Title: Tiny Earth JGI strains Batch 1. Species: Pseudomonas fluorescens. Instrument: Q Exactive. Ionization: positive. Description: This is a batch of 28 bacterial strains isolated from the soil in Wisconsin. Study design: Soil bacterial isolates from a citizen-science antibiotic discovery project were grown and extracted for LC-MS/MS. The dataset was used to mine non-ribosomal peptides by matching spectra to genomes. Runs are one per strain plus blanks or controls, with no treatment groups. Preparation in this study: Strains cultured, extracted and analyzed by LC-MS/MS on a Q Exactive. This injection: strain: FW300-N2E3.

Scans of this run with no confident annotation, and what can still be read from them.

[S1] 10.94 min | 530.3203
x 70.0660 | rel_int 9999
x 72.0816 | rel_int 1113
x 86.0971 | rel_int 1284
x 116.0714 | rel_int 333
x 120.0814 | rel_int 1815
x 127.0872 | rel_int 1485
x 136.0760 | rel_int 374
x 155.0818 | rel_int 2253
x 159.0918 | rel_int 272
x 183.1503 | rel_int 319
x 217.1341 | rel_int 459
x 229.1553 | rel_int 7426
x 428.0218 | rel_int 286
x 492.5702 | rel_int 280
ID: By mass alone: 155.0818 C7H11N2O2+, 127.0872 C6H11N2O+, 120.0814 C8H10N+, 86.0971 C5H12N+, 72.0816 C4H10N+. Commonly read as 120.0814 (phenylalanine immonium), though other structures fit. No confident formula. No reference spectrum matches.

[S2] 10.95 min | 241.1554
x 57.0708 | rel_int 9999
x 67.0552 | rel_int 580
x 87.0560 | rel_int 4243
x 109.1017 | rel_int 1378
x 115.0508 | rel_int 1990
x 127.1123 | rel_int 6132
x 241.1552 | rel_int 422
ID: Assigned ions: 127.1123 C8H15O+, 115.0508 C4H7N2O2+, 87.0560 C3H7N2O+, 57.0708 C4H9+. Ion C12H21N2O3+, likely [M+H]+ of C12H20N2O3; structure open. Class: Carboxylic acids and derivatives.
Candidates for C12H20N2O3 [M+H]+, with the chance of each: CCCCCCCC(=O)NC1CC(=O)NC1=O (in silico) 14%; none of these 86%

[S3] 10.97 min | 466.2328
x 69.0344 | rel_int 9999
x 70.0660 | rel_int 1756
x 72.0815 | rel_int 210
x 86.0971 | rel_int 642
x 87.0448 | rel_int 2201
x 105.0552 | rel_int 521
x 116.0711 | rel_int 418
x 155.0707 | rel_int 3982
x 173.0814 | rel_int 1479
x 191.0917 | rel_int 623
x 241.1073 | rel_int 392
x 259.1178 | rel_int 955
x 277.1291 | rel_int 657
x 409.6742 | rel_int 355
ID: By mass alone: 173.0814 C8H13O4+, 155.0707 C8H11O3+, 105.0552 C4H9O3+, 87.0448 C4H7O2+, 86.0971 C5H12N+. No confident formula. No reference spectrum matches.

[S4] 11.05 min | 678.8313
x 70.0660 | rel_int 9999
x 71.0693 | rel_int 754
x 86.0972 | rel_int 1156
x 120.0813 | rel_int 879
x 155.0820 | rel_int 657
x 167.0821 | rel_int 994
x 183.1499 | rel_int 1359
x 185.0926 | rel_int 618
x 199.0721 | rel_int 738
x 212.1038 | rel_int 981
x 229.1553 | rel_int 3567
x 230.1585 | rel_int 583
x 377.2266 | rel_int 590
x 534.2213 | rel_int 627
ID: By mass alone: 167.0821 C8H11N2O2+, 155.0820 C7H11N2O2+, 120.0813 C8H10N+, 86.0972 C5H12N+. No confident formula. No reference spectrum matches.

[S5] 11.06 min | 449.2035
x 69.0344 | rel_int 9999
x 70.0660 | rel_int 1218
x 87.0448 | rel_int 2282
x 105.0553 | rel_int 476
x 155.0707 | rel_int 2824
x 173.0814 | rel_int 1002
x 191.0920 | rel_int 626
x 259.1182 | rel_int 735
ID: By mass alone: 173.0814 C8H13O4+, 155.0707 C8H11O3+, 87.0448 C4H7O2+. No confident formula. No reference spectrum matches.

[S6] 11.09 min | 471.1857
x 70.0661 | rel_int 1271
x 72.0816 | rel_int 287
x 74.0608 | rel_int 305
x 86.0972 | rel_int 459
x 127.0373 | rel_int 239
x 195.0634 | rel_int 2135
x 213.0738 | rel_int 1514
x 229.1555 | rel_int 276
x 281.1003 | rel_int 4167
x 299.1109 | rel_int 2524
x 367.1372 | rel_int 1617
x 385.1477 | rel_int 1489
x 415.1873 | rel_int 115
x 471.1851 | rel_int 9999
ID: By mass alone: 86.0972 C5H12N+, 74.0608 C3H8NO+. No confident formula. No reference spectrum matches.

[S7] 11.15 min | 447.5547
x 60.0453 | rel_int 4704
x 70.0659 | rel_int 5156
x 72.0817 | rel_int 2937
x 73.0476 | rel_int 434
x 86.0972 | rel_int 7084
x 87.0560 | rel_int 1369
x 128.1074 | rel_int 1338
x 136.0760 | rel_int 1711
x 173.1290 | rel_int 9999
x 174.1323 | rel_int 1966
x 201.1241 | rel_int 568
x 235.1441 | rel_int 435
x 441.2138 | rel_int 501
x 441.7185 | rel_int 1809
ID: By mass alone: 173.1290 C8H17N2O2+, 136.0760 C8H10NO+, 87.0560 C3H7N2O+, 86.0972 C5H12N+, 70.0659 C4H8N+. Commonly read as 136.0760 (tyrosine immonium), 86.0972 (leucine or isoleucine immonium), 70.0659 (proline immonium), though other structures fit. No confident formula. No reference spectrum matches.

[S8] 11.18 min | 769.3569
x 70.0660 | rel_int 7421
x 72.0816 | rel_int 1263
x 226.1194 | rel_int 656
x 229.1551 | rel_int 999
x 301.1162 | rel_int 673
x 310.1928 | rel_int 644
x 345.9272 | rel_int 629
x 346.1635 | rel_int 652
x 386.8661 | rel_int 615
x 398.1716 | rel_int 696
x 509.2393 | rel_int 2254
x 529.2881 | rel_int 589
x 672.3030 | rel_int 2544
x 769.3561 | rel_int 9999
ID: Ion C39H50N6NaO9+, likely [M+Na]+ of C39H50N6O9; structure open. This scan alone may not settle the call.

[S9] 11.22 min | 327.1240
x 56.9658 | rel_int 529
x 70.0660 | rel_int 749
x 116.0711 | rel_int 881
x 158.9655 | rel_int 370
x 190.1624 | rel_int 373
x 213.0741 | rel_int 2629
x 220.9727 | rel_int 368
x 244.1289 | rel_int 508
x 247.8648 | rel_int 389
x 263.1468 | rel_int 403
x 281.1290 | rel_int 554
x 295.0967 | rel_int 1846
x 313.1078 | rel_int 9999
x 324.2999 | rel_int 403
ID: By mass alone: 116.0711 C5H10NO2+. Candidate ion formulas, none certain: C19H19O5+ (score 0.15, explains 26%). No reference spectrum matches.

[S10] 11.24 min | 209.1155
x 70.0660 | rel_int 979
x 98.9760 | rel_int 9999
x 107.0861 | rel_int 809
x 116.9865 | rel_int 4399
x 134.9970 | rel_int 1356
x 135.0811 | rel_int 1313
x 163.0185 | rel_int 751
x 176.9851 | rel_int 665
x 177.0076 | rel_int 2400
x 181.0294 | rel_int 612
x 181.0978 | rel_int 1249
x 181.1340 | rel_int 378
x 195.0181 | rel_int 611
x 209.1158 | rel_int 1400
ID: Best ion formula, uncertain: C10H18NaO3+. The call may need more than this one scan. Some main peaks are unassigned, so the spectrum may be mixed.

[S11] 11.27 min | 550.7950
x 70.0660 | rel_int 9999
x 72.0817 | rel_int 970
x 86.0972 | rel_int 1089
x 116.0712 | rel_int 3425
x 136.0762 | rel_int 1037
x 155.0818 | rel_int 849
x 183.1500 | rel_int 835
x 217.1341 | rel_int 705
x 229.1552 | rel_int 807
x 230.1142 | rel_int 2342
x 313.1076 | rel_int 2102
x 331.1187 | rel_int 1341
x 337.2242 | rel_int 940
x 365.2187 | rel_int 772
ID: By mass alone: 155.0818 C7H11N2O2+, 136.0762 C8H10NO+, 116.0712 C5H10NO2+, 86.0972 C5H12N+. No confident formula. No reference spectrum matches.

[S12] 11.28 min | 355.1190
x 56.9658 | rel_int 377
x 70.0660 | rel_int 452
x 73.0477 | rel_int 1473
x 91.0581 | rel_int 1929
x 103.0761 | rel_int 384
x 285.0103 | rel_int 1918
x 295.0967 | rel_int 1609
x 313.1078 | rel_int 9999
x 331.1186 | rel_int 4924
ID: Precursor loses C2H2O to 313.1078. Best ion formula, uncertain: C20H19O6+.

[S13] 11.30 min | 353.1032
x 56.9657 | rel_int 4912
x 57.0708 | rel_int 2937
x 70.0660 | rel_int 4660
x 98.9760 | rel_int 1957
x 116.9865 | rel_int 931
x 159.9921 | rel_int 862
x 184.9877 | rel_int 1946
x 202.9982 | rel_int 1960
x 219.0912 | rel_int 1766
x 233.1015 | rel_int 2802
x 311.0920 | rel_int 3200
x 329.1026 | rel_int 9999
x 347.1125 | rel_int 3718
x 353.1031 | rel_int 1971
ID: Precursor loses C2H2O to 311.0920. No confident formula. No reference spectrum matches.

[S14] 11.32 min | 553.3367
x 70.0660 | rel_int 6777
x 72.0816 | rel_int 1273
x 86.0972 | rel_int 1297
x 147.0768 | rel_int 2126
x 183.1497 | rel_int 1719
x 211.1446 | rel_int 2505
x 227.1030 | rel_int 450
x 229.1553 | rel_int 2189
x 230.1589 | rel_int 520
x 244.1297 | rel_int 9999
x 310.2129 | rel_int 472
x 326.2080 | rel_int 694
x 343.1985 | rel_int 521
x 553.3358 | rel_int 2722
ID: Assigned ions: 244.1297 C10H18N3O4+, 70.0660 C4H8N+. [M+H]+ of C26H44N6O7; a weak lead is CC(C)CC(N)C(=O)N1CCCC1C(=O)NC(C(=O)N1CCCC1C(=O)NC(CCC(N)=O)C(=O)O)C(C)C or something close to it.
Candidates for C26H44N6O7 [M+H]+, with the chance of each: CC(C)CC(N)C(=O)N1CCCC1C(=O)NC(C(=O)N1CCCC1C(=O)NC(CCC(N)=O)C(=O)O)C(C)C 33%; none of these 67%

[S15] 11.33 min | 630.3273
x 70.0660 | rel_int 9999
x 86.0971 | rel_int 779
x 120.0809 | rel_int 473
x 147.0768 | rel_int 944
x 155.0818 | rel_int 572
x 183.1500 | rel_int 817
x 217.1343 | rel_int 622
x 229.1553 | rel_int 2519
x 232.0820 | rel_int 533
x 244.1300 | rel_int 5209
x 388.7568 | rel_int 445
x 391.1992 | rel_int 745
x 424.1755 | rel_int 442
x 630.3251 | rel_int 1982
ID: By mass alone: 155.0818 C7H11N2O2+, 147.0768 C5H11N2O3+, 86.0971 C5H12N+. No confident formula. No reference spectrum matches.

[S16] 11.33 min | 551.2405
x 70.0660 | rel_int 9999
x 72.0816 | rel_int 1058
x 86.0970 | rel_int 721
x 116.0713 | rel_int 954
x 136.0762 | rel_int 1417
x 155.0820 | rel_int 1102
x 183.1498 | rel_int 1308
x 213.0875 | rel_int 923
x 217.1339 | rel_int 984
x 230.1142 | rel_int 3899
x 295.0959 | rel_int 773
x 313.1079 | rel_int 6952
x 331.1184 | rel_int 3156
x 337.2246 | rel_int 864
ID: By mass alone: 155.0820 C7H11N2O2+, 136.0762 C8H10NO+, 116.0713 C5H10NO2+, 86.0970 C5H12N+. No confident formula. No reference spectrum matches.

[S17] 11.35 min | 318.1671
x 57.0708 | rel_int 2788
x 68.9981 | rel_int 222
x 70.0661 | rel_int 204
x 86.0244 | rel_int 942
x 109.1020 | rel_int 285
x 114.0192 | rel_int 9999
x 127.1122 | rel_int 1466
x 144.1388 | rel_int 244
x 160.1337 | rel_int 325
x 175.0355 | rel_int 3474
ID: By mass alone: 127.1122 C8H15O+, 114.0192 C4H4NO3+, 86.0244 C3H4NO2+. No confident formula. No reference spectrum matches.

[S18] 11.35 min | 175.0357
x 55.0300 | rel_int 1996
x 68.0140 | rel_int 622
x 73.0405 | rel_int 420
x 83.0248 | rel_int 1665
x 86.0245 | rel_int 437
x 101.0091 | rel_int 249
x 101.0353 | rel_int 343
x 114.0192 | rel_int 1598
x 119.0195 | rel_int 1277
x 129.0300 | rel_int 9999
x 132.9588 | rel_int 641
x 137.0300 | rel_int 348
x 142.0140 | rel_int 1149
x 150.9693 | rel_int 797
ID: Precursor loses CH2O2 to 129.0300. Candidate ion formulas, none certain: C5H7N2O5+ (score 0.94, explains 48%). Top candidate: [M+H]+ of C5H6N2O5. If C5H7N2O5+: main product ions: 129.0300 C4H5N2O3+, 55.0300 C2H3N2+. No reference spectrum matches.

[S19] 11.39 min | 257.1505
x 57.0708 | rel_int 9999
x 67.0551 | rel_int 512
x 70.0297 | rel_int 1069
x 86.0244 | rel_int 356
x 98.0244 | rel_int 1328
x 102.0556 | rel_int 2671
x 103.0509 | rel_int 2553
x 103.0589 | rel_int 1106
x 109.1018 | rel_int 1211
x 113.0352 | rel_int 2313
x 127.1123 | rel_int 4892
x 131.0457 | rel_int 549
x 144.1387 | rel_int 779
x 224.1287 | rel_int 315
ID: Fragment formulas: 127.1123 C8H15O+, 103.0509 C3H7N2O2+, 102.0556 C4H8NO2+, 57.0708 C4H9+. Ion C12H21N2O4+, likely [M+H]+ of C12H20N2O4; structure open.
Candidates for C12H20N2O4 [M+H]+, with the chance of each: CCCCCCCC(=O)NC1CC(=O)N(O)C1=O (in silico) 13%; none of these 87%

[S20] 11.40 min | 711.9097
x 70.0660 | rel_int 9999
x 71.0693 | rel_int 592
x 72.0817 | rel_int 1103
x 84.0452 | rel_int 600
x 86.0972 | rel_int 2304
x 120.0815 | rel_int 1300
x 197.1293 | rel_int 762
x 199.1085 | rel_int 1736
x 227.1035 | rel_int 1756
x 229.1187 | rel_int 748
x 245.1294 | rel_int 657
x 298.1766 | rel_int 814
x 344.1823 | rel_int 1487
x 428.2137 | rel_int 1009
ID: By mass alone: 120.0815 C8H10N+, 86.0972 C5H12N+, 84.0452 C4H6NO+. Commonly read as 86.0972 (leucine or isoleucine immonium), though other structures fit. No confident formula. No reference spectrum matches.

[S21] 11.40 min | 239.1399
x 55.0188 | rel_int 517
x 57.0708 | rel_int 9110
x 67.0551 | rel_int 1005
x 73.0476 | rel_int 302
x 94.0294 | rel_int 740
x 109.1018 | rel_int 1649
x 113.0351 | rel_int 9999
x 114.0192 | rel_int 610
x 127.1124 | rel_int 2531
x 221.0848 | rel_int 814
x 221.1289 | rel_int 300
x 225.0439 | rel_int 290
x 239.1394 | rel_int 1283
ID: Ion C12H19N2O3+, likely [M+H]+ of C12H18N2O3; structure open.

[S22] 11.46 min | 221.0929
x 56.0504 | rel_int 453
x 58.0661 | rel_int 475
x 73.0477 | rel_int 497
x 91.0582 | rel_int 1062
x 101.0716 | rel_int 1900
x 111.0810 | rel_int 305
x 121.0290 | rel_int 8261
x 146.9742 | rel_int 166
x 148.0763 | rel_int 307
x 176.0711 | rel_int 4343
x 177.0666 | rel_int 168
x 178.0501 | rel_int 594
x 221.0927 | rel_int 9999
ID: Precursor loses CH3NO to 176.0711. Ion C11H13N2O3+, likely [M+H]+ of C11H12N2O3; structure open.
Candidates for C11H12N2O3 [M+H]+, with the chance of each: CC1OC(c2ccccc2O)=NC1C(N)=O 48%; CC1N=C(O)C1NC(=O)c1ccccc1O (in silico) 5%; none of these 47%

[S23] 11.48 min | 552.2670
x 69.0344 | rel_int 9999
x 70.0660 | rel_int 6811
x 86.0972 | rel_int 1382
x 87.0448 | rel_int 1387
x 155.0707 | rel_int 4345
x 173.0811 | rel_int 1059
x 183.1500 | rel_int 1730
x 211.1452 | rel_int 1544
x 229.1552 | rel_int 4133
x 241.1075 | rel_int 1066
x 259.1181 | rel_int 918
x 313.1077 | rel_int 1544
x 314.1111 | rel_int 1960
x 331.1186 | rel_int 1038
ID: By mass alone: 155.0707 C8H11O3+, 87.0448 C4H7O2+, 86.0972 C5H12N+. No confident formula. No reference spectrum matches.

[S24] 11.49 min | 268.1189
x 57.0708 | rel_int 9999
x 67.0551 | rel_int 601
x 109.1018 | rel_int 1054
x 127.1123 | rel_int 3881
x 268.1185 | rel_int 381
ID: Best ion formula, uncertain: C13H18NO5+.

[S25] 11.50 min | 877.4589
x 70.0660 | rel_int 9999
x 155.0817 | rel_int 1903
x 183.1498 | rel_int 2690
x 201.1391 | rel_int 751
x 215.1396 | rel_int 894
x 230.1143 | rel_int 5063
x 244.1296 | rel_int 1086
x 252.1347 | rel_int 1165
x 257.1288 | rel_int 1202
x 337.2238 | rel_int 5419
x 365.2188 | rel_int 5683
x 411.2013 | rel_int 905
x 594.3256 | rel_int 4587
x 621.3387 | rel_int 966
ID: Ion C43H61N10O10+, likely [M+H]+ of C43H60N10O10; structure open.

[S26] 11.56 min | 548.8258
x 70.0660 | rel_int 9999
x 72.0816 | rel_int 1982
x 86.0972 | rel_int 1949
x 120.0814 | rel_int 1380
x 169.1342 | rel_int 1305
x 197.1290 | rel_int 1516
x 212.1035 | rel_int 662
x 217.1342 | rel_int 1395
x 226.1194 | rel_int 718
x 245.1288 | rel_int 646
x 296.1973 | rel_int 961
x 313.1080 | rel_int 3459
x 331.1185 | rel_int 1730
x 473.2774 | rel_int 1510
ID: By mass alone: 169.1342 C9H17N2O+, 120.0814 C8H10N+, 86.0972 C5H12N+. Commonly read as 86.0972 (leucine or isoleucine immonium), though other structures fit. No confident formula. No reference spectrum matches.

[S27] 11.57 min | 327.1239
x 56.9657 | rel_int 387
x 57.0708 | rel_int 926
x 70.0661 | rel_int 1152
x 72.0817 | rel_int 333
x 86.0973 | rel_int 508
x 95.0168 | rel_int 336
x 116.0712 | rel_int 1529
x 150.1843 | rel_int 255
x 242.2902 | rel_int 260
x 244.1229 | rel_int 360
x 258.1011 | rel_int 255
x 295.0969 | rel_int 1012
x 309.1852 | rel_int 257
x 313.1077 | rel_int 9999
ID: Precursor loses CH4O to 295.0969. By mass alone: 116.0712 C5H10NO2+, 86.0973 C5H12N+. No confident formula. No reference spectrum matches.

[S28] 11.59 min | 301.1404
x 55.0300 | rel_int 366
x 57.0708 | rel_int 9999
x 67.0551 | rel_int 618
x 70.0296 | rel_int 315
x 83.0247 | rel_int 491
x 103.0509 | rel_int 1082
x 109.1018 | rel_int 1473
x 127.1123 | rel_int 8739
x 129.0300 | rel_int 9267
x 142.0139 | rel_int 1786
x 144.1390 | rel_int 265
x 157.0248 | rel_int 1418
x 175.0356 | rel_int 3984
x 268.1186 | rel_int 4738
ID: Fragment formulas: 129.0300 C4H5N2O3+, 127.1123 C8H15O+, 57.0708 C4H9+. Best ion formula, uncertain: C13H21N2O6+.

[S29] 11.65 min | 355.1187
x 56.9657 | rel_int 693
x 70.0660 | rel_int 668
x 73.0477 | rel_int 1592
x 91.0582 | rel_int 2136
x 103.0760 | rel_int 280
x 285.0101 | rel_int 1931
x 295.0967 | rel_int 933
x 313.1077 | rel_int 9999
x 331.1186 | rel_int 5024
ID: Precursor loses C2H2O to 313.1077. Best ion formula, uncertain: C20H19O6+.
